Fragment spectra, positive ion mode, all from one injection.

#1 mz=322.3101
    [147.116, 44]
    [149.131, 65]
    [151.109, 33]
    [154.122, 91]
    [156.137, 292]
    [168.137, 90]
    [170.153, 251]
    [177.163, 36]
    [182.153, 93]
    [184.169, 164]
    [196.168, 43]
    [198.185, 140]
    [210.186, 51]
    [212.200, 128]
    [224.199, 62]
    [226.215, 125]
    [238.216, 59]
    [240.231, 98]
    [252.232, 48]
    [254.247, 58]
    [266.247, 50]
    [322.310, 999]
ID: C21H40NO+; most likely C21H39NO as [M+H]+. No structure assigned. Estimated probability 0.82. Eluted at 5.1 min.
Assigned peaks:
  147.116 C11H15+ (loss of C10H25NO)
  154.122 C9H16NO+ (loss of C12H24)
  156.137 C9H18NO+ (loss of C12H22)
  168.137 C10H18NO+ (loss of C11H22)
  170.153 C10H20NO+ (loss of C11H20)
  177.163 C13H21+ (loss of C8H19NO)
  182.153 C11H20NO+ (loss of C10H20)
  184.169 C11H22NO+ (loss of C10H18)
  196.168 C12H22NO+ (loss of C9H18)
  198.185 C12H24NO+ (loss of C9H16)
  212.200 C13H26NO+ (loss of C8H14)
  224.199 C14H26NO+ (loss of C7H14)
  226.215 C14H28NO+ (loss of C7H12)
  240.231 C15H30NO+ (loss of C6H10)
  254.247 C16H32NO+ (loss of C5H8)
  266.247 C17H32NO+ (loss of C4H8)
  322.310 precursor

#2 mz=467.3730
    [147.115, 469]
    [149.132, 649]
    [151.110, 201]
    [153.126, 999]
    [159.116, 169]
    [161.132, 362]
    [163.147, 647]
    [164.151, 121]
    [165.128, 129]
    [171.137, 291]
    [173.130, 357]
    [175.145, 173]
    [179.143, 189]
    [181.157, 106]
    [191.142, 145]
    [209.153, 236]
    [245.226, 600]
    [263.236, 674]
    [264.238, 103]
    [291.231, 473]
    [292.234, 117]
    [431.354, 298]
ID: C28H51O5+; most likely C28H50O5 as [M+H]+. No structure assigned. Estimated probability 0.70. Eluted at 5.1 min.
Assigned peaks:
  147.115 C11H15+
  151.110 C10H15O+
  153.126 C10H17O+
  159.116 C12H15+
  161.132 C12H17+
  171.137 C10H19O2+
  179.143 C12H19O+
  181.157 C12H21O+
  191.142 C13H19O+
  209.153 C13H21O2+
  263.236 C18H31O+

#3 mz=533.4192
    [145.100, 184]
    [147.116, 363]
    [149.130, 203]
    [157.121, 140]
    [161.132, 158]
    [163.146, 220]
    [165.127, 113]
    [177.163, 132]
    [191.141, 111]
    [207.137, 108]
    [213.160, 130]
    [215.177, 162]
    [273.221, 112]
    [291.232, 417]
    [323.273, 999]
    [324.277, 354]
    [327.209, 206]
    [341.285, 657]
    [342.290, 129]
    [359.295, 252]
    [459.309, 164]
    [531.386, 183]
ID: Tentative composition C33H57O5+. Eluted at 5.2 min.

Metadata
Mass spectrometer: maXis
This injection: run type: standard; method: LC-MS/MS, maXis Q-ToF, positive mode; material: synthetic acyl ester mixture with fatty acid C19:2
Project: Synthetic mixtures of acyl esters
